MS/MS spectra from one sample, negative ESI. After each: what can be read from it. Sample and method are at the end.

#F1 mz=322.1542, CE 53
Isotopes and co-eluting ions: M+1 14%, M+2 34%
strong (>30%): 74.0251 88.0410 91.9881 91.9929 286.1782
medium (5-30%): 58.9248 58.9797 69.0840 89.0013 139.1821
Best ion formula, uncertain: C13H25ClN3O4-. This ion alone may not settle the call. Retention 8.6 min.

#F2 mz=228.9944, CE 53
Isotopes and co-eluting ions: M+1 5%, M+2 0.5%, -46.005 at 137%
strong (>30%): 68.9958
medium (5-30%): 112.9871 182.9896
Best ion formula, uncertain: C4H3F6O4-. Estimated probability 0.84. Retention 8.9 min.
Peak formulas, by exact mass: 182.9896: C3HF6O2-; 68.9958: CF3-

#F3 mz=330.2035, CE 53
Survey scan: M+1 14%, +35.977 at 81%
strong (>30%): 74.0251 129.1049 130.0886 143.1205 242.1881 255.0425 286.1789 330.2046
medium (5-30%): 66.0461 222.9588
Likely formula C15H29N3O5 ([M-H]-, ion C15H28N3O5-). Retention 8.8 min.

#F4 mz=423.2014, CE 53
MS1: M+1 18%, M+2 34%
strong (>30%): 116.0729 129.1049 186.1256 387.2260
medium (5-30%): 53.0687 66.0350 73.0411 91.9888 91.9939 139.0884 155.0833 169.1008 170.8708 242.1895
Likely formula C17H32N4O6 ([M+Cl]-, ion C17H32ClN4O6-). Estimated probability 0.93. Retention 8.7 min.
Peak formulas, by exact mass: 387.2260: C17H31N4O6-; 186.1256: C8H16N3O2-; 155.0833: C7H11N2O2-; 139.0884: C7H11N2O-; 73.0411: C2H5N2O-; 66.0350: C4H4N-

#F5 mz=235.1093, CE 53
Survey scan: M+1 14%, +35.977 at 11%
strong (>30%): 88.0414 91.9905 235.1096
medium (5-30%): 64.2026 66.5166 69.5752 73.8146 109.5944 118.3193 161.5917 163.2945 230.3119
Best ion formula, uncertain: C12H15N2O3-. A better scan would help confirm this. Retention 8.6 min.

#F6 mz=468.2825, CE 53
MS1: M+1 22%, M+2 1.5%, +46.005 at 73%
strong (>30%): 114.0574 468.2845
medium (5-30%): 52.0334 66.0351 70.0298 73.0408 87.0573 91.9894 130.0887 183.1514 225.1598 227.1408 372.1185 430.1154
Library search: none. No formula scored well. By mass alone: 73.0408 C2H5N2O-, 70.0298 C3H4NO-, 66.0351 C4H4N-. Retention 8.6 min.

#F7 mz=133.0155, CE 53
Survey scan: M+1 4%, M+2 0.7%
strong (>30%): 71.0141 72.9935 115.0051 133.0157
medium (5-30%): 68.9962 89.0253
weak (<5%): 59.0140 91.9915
Best ion formula, uncertain: C5HN4O-. A better scan would help confirm this. Retention 8.7 min.

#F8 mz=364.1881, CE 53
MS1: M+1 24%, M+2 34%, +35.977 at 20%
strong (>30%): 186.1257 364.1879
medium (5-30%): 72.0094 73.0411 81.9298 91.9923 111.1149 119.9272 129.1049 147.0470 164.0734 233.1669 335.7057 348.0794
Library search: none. No formula scored well. By mass alone: 73.0411 C2H5N2O-, 72.0094 C2H2NO2-. Retention 8.6 min.

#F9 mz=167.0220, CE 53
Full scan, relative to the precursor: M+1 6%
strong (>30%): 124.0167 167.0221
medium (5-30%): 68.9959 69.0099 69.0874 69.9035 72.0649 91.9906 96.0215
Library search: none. No formula scored well. Neutral losses: HNCO to 124.0167, C2H5NO2 to 91.9906. By mass alone: 69.0099 C2HN2O-. Retention 8.7 min.

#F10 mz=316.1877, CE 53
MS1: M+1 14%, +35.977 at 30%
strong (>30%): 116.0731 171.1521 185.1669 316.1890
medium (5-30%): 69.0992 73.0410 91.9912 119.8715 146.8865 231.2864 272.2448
Likely formula C14H27N3O5 ([M-H]-, ion C14H26N3O5-). Retention 8.7 min.

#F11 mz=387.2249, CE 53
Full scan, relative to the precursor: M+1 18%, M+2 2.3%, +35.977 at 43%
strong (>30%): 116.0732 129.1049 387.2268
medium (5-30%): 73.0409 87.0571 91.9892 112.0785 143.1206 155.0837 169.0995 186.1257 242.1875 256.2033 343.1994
Likely formula C17H32N4O6 ([M-H]-, ion C17H31N4O6-). Retention 8.7 min.

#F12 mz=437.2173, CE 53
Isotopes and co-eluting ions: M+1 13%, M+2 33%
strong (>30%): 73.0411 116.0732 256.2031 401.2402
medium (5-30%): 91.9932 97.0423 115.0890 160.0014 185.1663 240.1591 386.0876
Likely formula C18H34N4O6 ([M+Cl]-, ion C18H34ClN4O6-). Estimated probability 0.73. Retention 8.7 min.
Candidates for C18H34N4O6 [M+Cl]-, with the chance of each: CCC(C)C(NC(=O)C(C)NC(=O)C(N)C(C)O)C(=O)NC(C(=O)O)C(C)C (in silico) 0.07; CC(C)CC(NC(=O)C(C)NC(=O)C(N)C(C)O)C(=O)NC(C(=O)O)C(C)C (in silico) 0.06; something else 0.87
Peak formulas, by exact mass: 401.2402: C18H33N4O6-; 256.2031: C13H26N3O2-; 185.1663: C10H21N2O-; 160.0014: C2H7ClNO5-; 73.0411: C2H5N2O-

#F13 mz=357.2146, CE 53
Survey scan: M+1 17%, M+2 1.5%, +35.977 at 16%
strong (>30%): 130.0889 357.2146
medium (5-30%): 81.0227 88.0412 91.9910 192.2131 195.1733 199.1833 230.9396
Likely formula C16H30N4O5 ([M-H]-, ion C16H29N4O5-). Retention 8.5 min.

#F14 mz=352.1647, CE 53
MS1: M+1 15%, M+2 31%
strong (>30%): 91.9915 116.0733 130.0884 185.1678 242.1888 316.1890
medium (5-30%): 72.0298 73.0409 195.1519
Likely formula C14H27N3O5 ([M+Cl]-, ion C14H27ClN3O5-). Estimated probability 0.84. Retention 8.8 min.
Candidates for C14H27N3O5 [M+Cl]-, with the chance of each: Ser-Leu-Val, CC(C)CC(NC(=O)C(N)CO)C(=O)NC(C(=O)O)C(C)C 0.07; Ser-Ile-Val, CCC(C)C(NC(=O)C(N)CO)C(=O)NC(C(=O)O)C(C)C 0.06; something else 0.87
Peak formulas, by exact mass: 316.1890: C14H26N3O5-; 130.0884: C6H12NO2-; 91.9915: C2H3ClNO-; 73.0409: C2H5N2O-

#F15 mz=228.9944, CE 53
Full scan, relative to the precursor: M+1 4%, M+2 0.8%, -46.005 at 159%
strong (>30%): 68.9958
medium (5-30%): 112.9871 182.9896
Best ion formula, uncertain: C4H3F6O4-. Estimated probability 0.84. Retention 8.5 min.
Peak formulas, by exact mass: 182.9896: C3HF6O2-; 68.9958: CF3-

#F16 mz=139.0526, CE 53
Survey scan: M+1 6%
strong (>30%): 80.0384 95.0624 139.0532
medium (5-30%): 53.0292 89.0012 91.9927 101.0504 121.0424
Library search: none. No formula scored well. Neutral losses: H2O to 121.0424, CO2 to 95.0624. Retention 8.9 min.

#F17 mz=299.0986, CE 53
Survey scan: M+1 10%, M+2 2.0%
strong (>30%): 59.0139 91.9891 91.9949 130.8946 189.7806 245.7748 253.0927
Ion formula C10H19O10-; adduct and structure open. Retention 8.6 min.

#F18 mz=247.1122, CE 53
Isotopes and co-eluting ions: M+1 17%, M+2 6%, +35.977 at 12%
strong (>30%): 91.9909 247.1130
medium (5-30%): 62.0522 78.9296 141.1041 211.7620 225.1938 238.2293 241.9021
Ion formula C10H19N2O3S-; adduct and structure open. A better scan would help confirm this. Retention 8.5 min.

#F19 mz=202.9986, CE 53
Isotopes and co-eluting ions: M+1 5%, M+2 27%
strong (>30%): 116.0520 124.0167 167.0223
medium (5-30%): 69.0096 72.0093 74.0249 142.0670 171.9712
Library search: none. No formula scored well. Neutral losses: HCl to 167.0223. By mass alone: 74.0249 C2H4NO2-, 72.0093 C2H2NO2-, 69.0096 C2HN2O-. Retention 8.8 min.

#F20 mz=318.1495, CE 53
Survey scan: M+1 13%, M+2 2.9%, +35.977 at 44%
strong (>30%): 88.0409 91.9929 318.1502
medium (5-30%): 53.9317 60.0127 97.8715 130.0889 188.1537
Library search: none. Formula candidates: C13H24N3O4S-, score 0.20. By mass alone: 88.0409 C3H6NO2-. Retention 8.5 min.

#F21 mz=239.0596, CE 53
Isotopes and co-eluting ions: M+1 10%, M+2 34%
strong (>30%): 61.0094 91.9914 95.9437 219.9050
Likely Tryptophan, NC(Cc1c[nH]c2ccccc12)C(=O)O (C11H12N2O2, [M+Cl]-). This ion alone may not settle the call. Estimated probability 0.82. Retention 8.9 min.
Peak formulas, by exact mass: 91.9914: C2H3ClNO-

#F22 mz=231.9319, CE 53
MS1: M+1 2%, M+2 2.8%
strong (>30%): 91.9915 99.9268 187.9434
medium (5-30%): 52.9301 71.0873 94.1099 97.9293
Reads as inorganic or metal-containing ion. Estimated probability 0.65. Retention 8.6 min.

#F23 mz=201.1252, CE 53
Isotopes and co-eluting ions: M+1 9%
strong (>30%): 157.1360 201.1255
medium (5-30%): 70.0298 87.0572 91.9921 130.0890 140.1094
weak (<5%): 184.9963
Best ion formula, uncertain: C9H17N2O3-. A better scan would help confirm this. Retention 8.6 min.

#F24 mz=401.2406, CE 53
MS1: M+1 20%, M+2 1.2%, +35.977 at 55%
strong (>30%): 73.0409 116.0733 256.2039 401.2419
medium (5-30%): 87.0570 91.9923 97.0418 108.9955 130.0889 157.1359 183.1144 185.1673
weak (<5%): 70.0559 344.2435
Likely formula C18H34N4O6 ([M-H]-, ion C18H33N4O6-). Estimated probability 0.79. Retention 8.7 min.
Candidates for C18H34N4O6 [M-H]-, with the chance of each: CCC(C)C(NC(=O)C(C)NC(=O)C(N)C(C)O)C(=O)NC(C(=O)O)C(C)C (in silico) 0.09; CC(C)CC(NC(=O)C(C)NC(=O)C(N)C(C)O)C(=O)NC(C(=O)O)C(C)C (in silico) 0.05; something else 0.86
Peak formulas, by exact mass: 401.2419: C18H33N4O6- (precursor); 256.2039: C13H26N3O2-; 183.1144: C9H15N2O2-; 97.0418: C4H5N2O-; 87.0570: C3H7N2O-; 73.0409: C2H5N2O-

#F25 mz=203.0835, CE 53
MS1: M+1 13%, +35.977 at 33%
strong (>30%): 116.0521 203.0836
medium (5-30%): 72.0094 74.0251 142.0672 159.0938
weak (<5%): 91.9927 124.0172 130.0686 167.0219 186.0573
Ion formula C11H11N2O2-; adduct and structure open. Some main peaks are unassigned, so the spectrum may be mixed. Retention 8.9 min.

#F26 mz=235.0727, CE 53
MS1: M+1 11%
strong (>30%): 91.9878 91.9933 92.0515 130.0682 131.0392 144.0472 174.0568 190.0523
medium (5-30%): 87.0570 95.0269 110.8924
Best ion formula, uncertain: C11H11N2O4-. Some main peaks are unassigned, so the spectrum may be mixed. Retention 8.8 min.

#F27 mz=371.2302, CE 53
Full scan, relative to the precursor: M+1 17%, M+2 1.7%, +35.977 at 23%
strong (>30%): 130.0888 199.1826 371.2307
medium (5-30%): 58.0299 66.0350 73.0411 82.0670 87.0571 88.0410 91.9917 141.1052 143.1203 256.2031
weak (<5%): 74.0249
Likely formula C17H32N4O5 ([M-H]-, ion C17H31N4O5-). Estimated probability 0.78. Retention 8.5 min.
Peak formulas, by exact mass: 371.2307: C17H31N4O5- (precursor); 256.2031: C13H26N3O2-; 199.1826: C11H23N2O-; 88.0410: C3H6NO2-; 87.0571: C3H7N2O-; 82.0670: C5H8N-; 74.0249: C2H4NO2-; 73.0411: C2H5N2O-; 66.0350: C4H4N-; 58.0299: C2H4NO-

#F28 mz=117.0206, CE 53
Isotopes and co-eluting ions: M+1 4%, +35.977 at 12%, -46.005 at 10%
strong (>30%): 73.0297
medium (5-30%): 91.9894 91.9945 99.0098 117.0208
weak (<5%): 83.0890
Best ion formula, uncertain: C5HN4-. This ion alone may not settle the call. Retention 8.7 min.

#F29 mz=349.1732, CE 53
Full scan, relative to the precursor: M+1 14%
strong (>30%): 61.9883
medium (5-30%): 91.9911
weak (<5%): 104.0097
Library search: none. Formula candidates: C13H25N4O7-, score 0.08. Retention 8.6 min.

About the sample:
Species: Mus musculus
Instrument: Thermo Q Exactive Orbitrap
Material: duodenum intestinal content
This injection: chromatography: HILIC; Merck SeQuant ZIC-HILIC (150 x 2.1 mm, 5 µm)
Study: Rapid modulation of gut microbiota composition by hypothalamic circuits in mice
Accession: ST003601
